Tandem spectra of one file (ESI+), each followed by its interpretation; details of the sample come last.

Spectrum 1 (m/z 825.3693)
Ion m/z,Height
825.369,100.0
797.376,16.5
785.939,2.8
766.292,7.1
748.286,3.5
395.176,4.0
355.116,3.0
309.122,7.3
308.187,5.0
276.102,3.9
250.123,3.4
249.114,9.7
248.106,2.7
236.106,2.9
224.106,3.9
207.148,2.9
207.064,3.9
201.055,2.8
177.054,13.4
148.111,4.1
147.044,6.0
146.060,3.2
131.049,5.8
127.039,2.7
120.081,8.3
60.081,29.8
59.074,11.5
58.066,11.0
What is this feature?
Precursor loses CO to 797.376, C3H9N to 766.292. By mass alone: 148.111 C10H14N+, 120.081 C8H10N+, 60.081 C3H10N+, 58.066 C3H8N+. Commonly read as 120.081 (phenylalanine immonium), though other structures fit. No confident formula. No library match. Observed at 4.7 min.

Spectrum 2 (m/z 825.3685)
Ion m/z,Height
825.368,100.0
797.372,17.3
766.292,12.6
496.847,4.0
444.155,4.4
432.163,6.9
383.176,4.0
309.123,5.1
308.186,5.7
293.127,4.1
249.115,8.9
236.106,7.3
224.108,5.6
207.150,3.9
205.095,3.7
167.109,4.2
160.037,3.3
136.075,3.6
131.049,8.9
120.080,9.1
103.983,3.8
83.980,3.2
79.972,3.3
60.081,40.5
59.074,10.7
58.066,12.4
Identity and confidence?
Precursor loses CO to 797.372. By mass alone: 120.080 C8H10N+, 60.081 C3H10N+, 58.066 C3H8N+. Commonly read as 120.080 (phenylalanine immonium), though other structures fit. No confident formula. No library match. Observed at 4.3 min.

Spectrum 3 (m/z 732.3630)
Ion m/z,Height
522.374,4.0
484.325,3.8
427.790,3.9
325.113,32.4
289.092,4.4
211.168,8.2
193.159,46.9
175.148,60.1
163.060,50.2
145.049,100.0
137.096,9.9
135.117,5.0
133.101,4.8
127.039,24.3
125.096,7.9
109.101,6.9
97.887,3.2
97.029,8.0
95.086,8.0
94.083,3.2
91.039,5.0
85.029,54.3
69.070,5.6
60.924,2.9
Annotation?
By mass alone: 137.096 C9H13O+, 125.096 C8H13O+, 97.029 C5H5O2+, 95.086 C7H11+, 85.029 C4H5O2+. Ranked ion formulas (unconfirmed): C35H58NO13S+, score 0.09. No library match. Observed at 3.4 min.

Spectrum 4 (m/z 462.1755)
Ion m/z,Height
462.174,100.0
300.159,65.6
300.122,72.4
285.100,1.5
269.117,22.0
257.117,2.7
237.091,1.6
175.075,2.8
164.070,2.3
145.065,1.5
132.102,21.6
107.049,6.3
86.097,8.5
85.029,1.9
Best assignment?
Precursor loses C6H10O5 to 300.122. Ion formula probably C23H28NO9+. This scan alone may not settle the call. (p = 0.75). Observed at 1.9 min.

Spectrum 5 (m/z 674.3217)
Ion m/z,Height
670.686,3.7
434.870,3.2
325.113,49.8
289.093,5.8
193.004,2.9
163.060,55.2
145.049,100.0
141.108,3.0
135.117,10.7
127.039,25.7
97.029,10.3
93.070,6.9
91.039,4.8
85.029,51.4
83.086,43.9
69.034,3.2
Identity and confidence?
C28H52NO17+; most likely C28H48O17 as [M+NH4]+. No structure assigned. (p = 0.72). Observed at 4.0 min.

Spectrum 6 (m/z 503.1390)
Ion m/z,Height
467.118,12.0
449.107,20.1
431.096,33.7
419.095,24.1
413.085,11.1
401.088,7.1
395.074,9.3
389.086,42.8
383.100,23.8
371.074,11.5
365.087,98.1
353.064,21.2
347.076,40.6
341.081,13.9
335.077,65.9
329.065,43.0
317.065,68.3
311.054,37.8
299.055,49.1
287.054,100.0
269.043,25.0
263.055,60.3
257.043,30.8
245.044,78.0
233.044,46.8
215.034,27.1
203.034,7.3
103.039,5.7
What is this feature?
Precursor loses 2 H2O to 467.118, 3 H2O to 449.107. By mass alone: 103.039 C4H7O3+. No confident formula. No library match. Observed at 2.3 min.

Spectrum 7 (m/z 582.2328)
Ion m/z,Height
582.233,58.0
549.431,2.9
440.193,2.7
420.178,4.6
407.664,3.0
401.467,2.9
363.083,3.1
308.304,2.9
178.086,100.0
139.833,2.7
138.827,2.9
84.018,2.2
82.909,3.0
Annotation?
Ion formula probably C31H36NO10+. Likely class: Protoberberine alkaloids and derivatives. (p = 0.62). Observed at 2.1 min.
Candidates for C31H35NO10 [M+H]+, with the chance of each: COc1cc2c(cc1O)CCN1C(Cc3ccc(O)cc3)c3cc(OC4OC(CO)C(O)C(O)C4O)c(O)cc3CC21 (17%) | COc1cc2c(cc1O)CCN1C2Cc2ccc(O)c(O)c2C1Cc1ccc(OC2OC(CO)C(O)C(O)C2O)cc1 (12%) | COc1cc2c(cc1O)C1Cc3cc(O)c(OC4OC(CO)C(O)C(O)C4O)cc3C(Cc3ccc(O)cc3)N1CC2 (12%) | COc1cc2c(cc1O)CCN1C2Cc2ccc(OC3OC(CO)C(O)C(O)C3O)c(O)c2C1Cc1ccc(O)cc1 (8%) | COc1cc2c(cc1O)CCN1C2Cc2ccc(O)c(OC3OC(CO)C(O)C(O)C3O)c2C1Cc1ccc(O)cc1 (6%) | not listed (45%)

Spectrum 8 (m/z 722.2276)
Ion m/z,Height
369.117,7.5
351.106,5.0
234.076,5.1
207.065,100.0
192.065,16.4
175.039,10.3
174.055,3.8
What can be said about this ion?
Ion formula probably C33H40NO17+. (p = 0.83). Observed at 4.6 min.

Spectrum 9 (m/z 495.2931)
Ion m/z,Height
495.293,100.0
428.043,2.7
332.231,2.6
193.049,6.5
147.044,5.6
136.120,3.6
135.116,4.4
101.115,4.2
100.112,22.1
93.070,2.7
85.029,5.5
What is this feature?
Ion formula probably C26H40N4NaO4+. Another ion of the same compound would help confirm this. (p = 0.59). Observed at 4.9 min.

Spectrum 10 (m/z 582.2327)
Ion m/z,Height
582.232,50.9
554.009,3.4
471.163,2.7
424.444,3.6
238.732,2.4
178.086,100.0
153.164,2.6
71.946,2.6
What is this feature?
Ion formula probably C31H36NO10+. (p = 0.63). Observed at 2.7 min.
Candidates for C31H35NO10 [M+H]+, with the chance of each: COc1cc2c(cc1O)CCN1C2Cc2ccc(O)c(OC3OC(CO)C(O)C(O)C3O)c2C1Cc1ccc(O)cc1 (20%) | COc1cc2c(cc1O)CCN1C2Cc2ccc(O)c(O)c2C1Cc1ccc(OC2OC(CO)C(O)C(O)C2O)cc1 (7%) | COc1cc2c(cc1O)C1Cc3cc(O)c(OC4OC(CO)C(O)C(O)C4O)cc3C(Cc3ccc(O)cc3)N1CC2 (5%) | COc1cc2c(cc1O)CCN1C2Cc2ccc(OC3OC(CO)C(O)C(O)C3O)c(O)c2C1Cc1ccc(O)cc1 (4%) | not listed (64%)

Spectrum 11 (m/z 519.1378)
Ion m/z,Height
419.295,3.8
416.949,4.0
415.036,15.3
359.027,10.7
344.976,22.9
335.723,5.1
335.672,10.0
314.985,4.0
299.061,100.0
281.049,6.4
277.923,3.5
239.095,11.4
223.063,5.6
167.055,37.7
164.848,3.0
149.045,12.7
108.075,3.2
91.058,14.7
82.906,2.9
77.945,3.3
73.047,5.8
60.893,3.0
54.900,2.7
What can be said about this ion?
Reads as siloxane background ion. (p = 0.95). Observed at 0.2 min.

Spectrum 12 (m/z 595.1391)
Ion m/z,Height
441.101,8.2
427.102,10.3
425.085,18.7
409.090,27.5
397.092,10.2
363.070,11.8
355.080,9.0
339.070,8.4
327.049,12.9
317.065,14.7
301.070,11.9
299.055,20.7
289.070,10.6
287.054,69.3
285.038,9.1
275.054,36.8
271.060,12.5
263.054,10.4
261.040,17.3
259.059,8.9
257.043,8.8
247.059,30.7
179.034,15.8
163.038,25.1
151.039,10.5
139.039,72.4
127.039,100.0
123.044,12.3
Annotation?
By mass alone: 127.039 C6H7O3+. Ranked ion formulas (unconfirmed): C25H27N2O15+, score 0.21. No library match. Observed at 2.0 min.

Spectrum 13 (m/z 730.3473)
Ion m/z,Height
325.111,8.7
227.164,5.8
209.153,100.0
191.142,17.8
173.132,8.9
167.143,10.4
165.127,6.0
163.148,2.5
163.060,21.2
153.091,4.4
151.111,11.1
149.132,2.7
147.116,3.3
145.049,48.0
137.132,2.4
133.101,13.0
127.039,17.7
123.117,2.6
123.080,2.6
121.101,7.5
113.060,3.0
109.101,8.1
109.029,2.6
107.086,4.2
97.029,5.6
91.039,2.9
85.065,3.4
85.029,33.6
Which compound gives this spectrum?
Fragment formulas: 209.153 C13H21O2+, 145.049 C6H9O4+. C31H56NO18+; most likely C31H52O18 as [M+NH4]+. No structure assigned. (p = 0.88). Observed at 3.6 min.

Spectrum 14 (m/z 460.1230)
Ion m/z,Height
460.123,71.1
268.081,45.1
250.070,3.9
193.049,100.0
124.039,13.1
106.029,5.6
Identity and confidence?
Fragments: 268.081 C12H14NO6+, 193.049 C10H9O4+, 124.039 C6H6NO2+. Ion formula probably C22H22NO10+. (p = 0.84). Observed at 4.5 min.
Candidates for C22H21NO10 [M+H]+, with the chance of each: Cc1cc(=O)c2c(O)cc(OC3OC(COC(=O)c4cccnc4)C(O)C(O)C3O)cc2o1 (in silico) (11%) | not listed (89%)

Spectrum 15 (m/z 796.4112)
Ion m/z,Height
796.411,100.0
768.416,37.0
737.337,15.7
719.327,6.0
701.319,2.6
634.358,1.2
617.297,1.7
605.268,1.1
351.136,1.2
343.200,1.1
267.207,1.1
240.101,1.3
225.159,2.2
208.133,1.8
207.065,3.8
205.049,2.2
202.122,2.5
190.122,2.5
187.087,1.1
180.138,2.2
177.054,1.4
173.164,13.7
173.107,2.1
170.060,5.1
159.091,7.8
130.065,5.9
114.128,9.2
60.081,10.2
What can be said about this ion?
Precursor loses CO to 768.416, C3H9N to 737.337. By mass alone: 173.107 C11H13N2+, 159.091 C10H11N2+, 130.065 C9H8N+, 114.128 C7H16N+, 60.081 C3H10N+. Commonly read as 159.091 (tryptophan immonium), 130.065 (indole methylene), though other structures fit. No confident formula. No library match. Observed at 4.7 min.

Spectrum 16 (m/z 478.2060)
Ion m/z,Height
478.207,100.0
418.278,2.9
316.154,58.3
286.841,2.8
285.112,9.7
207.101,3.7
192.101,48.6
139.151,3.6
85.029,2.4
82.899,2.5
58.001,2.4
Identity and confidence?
Precursor loses C6H10O5 to 316.154. Tentatively COc1cc2c(cc1OC1OC(CO)C(O)C(O)C1O)C(Cc1ccc(O)c(O)c1)N(C)CC2 or a related isomer (C24H31NO9, [M+H]+). (p = 0.52). Observed at 3.1 min.
Candidates for C24H31NO9 [M+H]+, with the chance of each: COc1cc2c(cc1OC1OC(CO)C(O)C(O)C1O)C(Cc1ccc(O)c(O)c1)N(C)CC2 (7%) | COc1cc2c(cc1O)C(Cc1ccc(OC3OC(CO)C(O)C(O)C3O)c(O)c1)N(C)CC2 (in silico) (5%) | COc1cc2c(cc1O)CCN(C)C2Cc1ccc(OC2OC(CO)C(O)C(O)C2O)c(O)c1 (in silico) (4%) | COc1cc2c(cc1O)C(Cc1ccc(O)c(OC3OC(CO)C(O)C(O)C3O)c1)N(C)CC2 (in silico) (3%) | not listed (81%)

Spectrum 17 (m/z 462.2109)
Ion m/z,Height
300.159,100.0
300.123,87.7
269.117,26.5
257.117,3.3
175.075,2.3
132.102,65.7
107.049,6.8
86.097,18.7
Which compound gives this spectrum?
Precursor loses C6H10O5 to 300.159. By mass alone: 107.049 C7H7O+, 86.097 C5H12N+. Commonly read as 86.097 (leucine or isoleucine immonium), though other structures fit. Ranked ion formulas (unconfirmed): C24H32NO8+, score 0.35. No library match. Observed at 1.9 min.

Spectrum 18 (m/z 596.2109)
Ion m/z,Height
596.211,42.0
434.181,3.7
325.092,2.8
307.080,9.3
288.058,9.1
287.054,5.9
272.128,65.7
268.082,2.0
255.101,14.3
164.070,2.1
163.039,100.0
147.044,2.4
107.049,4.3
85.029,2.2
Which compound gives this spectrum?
Ranked ion formulas (unconfirmed): C24H39NO14P+, score 0.38; C31H34NO11+, score 0.11. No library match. Observed at 4.0 min.

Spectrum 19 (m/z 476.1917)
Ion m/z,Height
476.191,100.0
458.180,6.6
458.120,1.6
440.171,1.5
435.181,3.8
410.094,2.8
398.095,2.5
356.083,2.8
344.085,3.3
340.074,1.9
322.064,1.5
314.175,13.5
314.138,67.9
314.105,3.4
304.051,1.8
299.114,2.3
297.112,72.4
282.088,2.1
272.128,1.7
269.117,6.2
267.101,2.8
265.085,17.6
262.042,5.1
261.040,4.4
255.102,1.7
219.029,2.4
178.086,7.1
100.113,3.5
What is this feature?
Precursor loses C6H10O5 to 314.138. Assigned ions: 314.175 C19H24NO3+, 314.138 C18H20NO4+, 297.112 C18H17O4+, 265.085 C17H13O3+. C24H30NO9+; most likely C24H29NO9 as [M+H]+. No structure assigned. (p = 0.72). Observed at 1.9 min.

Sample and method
Source: Ceanothus americanus
Instrument: Orbitrap Fusion
Study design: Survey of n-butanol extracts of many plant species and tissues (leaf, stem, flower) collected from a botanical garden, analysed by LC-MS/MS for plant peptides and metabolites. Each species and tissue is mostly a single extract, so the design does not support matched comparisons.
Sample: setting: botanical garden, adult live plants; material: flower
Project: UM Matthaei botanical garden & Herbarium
Tags: Plant peptides
